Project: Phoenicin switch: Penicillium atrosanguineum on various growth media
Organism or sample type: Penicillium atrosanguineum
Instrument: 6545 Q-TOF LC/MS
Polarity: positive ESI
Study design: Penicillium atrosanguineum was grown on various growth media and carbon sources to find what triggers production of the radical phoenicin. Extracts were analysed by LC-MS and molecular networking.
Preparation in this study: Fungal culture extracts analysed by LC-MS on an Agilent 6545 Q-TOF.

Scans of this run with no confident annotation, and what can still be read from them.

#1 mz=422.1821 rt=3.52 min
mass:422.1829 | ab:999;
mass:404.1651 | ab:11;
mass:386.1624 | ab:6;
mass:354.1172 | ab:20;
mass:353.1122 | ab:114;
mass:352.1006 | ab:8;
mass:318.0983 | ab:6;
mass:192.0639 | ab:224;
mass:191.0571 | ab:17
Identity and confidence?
No annotation.

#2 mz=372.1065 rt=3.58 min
mass:336.0927 | ab:21;
mass:283.0946 | ab:39;
mass:283.0594 | ab:100 | assignment:C16H11O5+ (loss of C3H7NO2);
mass:267.0638 | ab:87 | assignment:C16H11O4+ (loss of C3H7NO3);
mass:265.0867 | ab:24;
mass:259.0558 | ab:25;
mass:255.0639 | ab:122 | assignment:C15H11O4+ (loss of C4H7NO3);
mass:242.0827 | ab:23;
mass:239.0739 | ab:22;
mass:237.0924 | ab:42;
mass:211.0777 | ab:26;
mass:189.0511 | ab:22;
mass:141.0678 | ab:21;
mass:128.0696 | ab:24;
mass:112.0388 | ab:110 | assignment:C5H6NO2+;
mass:107.0492 | ab:50 | assignment:C7H7O+;
mass:101.0599 | ab:34;
mass:86.0970 | ab:88;
mass:84.0808 | ab:24;
mass:74.0599 | ab:103 | assignment:C3H8NO+;
mass:70.0651 | ab:999 | assignment:C4H8N+;
mass:56.0497 | ab:65 | assignment:C3H6N+;
mass:44.0489 | ab:43 | assignment:C2H6N+;
mass:42.0338 | ab:73 | assignment:C2H4N+;
mass:41.0377 | ab:21
Identity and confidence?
Best ion formula, uncertain: C19H18NO7+. This scan alone may not settle the call. (p = 0.75)

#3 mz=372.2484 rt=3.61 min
mass:309.0770 | ab:26;
mass:283.0596 | ab:42;
mass:267.0670 | ab:34;
mass:265.0842 | ab:22;
mass:255.0634 | ab:43;
mass:227.0716 | ab:31;
mass:205.0911 | ab:20;
mass:203.0333 | ab:23;
mass:174.1481 | ab:23;
mass:153.0993 | ab:24;
mass:130.0640 | ab:29;
mass:128.0694 | ab:20;
mass:126.0541 | ab:21;
mass:123.1124 | ab:24;
mass:112.0376 | ab:61;
mass:98.0604 | ab:25;
mass:86.0965 | ab:138 | assignment:C5H12N+;
mass:84.0441 | ab:51 | assignment:C4H6NO+;
mass:74.0592 | ab:191 | assignment:C3H8NO+;
mass:70.0652 | ab:999 | assignment:C4H8N+;
mass:56.0491 | ab:31;
mass:44.0493 | ab:32;
mass:42.0334 | ab:56 | assignment:C2H4N+
What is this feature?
Best ion formula, uncertain: C18H34N3O5+. (p = 0.55)
